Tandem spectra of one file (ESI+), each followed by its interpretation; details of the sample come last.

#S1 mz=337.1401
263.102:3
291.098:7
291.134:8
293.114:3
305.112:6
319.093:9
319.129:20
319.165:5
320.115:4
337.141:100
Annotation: Precursor loses H2O to 319.129, CH2O2 to 291.134, C2H6O to 291.098. RT 1.6 min.

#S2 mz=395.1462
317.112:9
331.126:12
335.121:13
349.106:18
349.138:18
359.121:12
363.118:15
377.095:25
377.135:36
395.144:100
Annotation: Reads as metal adduct ion. RT 1.7 min.

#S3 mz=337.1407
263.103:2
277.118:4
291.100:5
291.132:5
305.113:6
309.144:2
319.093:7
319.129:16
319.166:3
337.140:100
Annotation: Precursor loses H2O to 319.129, CH4O to 305.113, C2H6O to 291.100, C2H4O2 to 277.118. RT 1.7 min.

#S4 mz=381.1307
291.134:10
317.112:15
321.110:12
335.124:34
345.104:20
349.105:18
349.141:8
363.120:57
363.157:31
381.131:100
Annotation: Reads as metal adduct ion. RT 1.7 min.

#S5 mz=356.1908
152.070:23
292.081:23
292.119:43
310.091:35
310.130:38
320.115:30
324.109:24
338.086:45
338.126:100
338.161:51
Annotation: Low-mass fragments fit 152.070 C8H10NO2+. RT 1.7 min.

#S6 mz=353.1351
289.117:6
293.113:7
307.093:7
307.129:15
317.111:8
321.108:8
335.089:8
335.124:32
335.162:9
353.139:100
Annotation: Formula candidates: C19H22NaO5+ (51% of fragment height). Precursor loses H2O to 335.124, CH4O to 321.108, CH2O2 to 307.129, C2H4O2 to 293.113. RT 1.7 min.

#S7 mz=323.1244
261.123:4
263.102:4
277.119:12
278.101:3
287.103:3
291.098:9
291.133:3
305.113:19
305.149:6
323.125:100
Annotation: Precursor loses H2O to 305.113, CH4O to 291.098, CH2O2 to 277.119, C2H4O2 to 263.102. RT 1.7 min.

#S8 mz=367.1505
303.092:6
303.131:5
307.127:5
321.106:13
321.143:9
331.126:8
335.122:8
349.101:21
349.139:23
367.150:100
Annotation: Precursor loses H2O to 349.139, CH2O2 to 321.143. RT 1.7 min.

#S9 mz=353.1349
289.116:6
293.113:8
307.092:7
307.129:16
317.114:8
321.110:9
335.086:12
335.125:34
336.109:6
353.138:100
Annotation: Precursor loses 2 H2O to 317.114, CH2O2 to 307.129, C2H6O to 307.092, C2H4O2 to 293.113. RT 1.7 min.

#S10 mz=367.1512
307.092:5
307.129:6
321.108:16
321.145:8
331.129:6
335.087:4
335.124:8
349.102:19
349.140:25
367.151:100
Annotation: Precursor loses H2O to 349.140, CH4O to 335.124, CH2O2 to 321.145, C2H6O to 321.108. RT 1.7 min.

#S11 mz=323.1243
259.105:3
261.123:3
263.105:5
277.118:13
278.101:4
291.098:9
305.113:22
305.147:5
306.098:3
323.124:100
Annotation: Precursor loses NH3 to 306.098, H2O to 305.113, CH4O to 291.098, CH2O2 to 277.118. RT 1.8 min.

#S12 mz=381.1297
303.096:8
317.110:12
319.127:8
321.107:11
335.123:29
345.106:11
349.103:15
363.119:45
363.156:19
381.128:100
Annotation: Precursor loses H2O to 363.119, CH4O to 349.103, CH2O2 to 335.123, C2H4O2 to 321.107. RT 1.8 min.

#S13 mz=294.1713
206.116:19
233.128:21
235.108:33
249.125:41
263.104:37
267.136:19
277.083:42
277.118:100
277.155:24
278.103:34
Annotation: Reads as metal adduct ion. RT 1.8 min.

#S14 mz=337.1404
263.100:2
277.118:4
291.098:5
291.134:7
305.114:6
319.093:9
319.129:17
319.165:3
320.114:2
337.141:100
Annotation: Precursor loses H2O to 319.129, CH4O to 305.114, CH2O2 to 291.134, C2H6O to 291.098. RT 1.9 min.

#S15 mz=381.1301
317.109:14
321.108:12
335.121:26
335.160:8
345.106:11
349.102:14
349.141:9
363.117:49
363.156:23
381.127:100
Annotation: Precursor loses CH4O to 349.102, C2H4O2 to 321.108. RT 1.9 min.

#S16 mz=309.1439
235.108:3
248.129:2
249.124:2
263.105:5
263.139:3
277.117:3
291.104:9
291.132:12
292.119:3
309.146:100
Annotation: Precursor loses CH4O to 277.117. RT 1.9 min.

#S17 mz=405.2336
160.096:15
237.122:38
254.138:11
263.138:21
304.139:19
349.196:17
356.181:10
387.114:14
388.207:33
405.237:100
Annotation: Formula candidates: C17H33N4O7+ (53% of fragment height). Top candidate: [M+H]+ of C17H32N4O7. Precursor loses NH3 to 388.207. Low-mass fragments fit 160.096 C7H14NO3+. RT 1.9 min.

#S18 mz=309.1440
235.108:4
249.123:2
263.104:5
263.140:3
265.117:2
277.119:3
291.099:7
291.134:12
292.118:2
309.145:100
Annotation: Precursor loses H2O to 291.134, C2H4O2 to 249.123. RT 1.9 min.

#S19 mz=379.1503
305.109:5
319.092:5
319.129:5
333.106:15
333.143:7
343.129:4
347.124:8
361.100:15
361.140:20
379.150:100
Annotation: Precursor loses H2O to 361.140, CH4O to 347.124, 2 H2O to 343.129, C2H4O2 to 319.129. RT 2.0 min.

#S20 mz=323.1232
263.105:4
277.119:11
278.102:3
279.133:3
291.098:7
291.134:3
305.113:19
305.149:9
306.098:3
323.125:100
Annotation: Precursor loses CO2 to 279.133, CH3NO to 278.102. RT 2.0 min.

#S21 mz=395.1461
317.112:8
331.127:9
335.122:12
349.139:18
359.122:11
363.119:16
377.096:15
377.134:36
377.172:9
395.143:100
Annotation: Precursor loses H2O to 377.134, CH4O to 363.119. RT 2.0 min.

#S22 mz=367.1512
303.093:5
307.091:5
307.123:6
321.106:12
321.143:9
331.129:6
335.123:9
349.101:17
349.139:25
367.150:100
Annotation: Precursor loses 2 H2O to 331.129. RT 2.0 min.

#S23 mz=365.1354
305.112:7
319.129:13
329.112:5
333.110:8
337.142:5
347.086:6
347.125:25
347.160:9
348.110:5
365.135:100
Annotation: Precursor loses H2O to 347.125, CH2O2 to 319.129. RT 2.0 min.

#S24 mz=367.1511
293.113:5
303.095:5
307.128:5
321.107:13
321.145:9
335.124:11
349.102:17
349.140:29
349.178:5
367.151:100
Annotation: Precursor loses H2O to 349.140, CH4O to 335.124, CH2O2 to 321.145, C2H4O2 to 307.128. RT 2.0 min.

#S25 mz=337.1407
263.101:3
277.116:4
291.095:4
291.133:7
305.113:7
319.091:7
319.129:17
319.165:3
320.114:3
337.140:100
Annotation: Precursor loses NH3 to 320.114, H2O to 319.129, CH4O to 305.113. RT 2.0 min.

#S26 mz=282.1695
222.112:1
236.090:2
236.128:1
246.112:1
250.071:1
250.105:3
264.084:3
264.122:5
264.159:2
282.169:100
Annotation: Composition C15H24NO4+; not identified further. This scan alone may not settle the call. RT 2.1 min.

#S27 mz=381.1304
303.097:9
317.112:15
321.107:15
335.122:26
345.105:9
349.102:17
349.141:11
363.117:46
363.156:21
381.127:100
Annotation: Tentative composition C20H22NaO6+. This scan alone may not settle the call. RT 2.1 min.

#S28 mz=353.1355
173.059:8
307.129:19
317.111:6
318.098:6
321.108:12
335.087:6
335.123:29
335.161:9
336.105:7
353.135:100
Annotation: Precursor loses H2O to 335.123, CH4O to 321.108, H2O + NH3 to 318.098, CH2O2 to 307.129. RT 2.1 min.

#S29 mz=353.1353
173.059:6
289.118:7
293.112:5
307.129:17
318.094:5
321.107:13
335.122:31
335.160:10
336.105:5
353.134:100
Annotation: Precursor loses CH2O2 to 307.129, CH2O2 + H2O to 289.118. RT 2.1 min.

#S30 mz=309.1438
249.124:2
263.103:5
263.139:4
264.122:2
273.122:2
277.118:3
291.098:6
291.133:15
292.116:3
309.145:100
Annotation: Precursor loses NH3 to 292.116, H2O to 291.133, CH4O to 277.118, CH2O2 to 263.139. RT 2.2 min.

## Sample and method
Source given for the study: environmental samples
Acquired on: Q Exactive
Study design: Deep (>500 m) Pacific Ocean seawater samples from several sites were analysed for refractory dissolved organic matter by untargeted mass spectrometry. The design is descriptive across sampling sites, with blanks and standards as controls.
Sample: material: deep seawater dissolved organic matter; setting: Station M, Pacific, deep water (>500 m)
Dataset: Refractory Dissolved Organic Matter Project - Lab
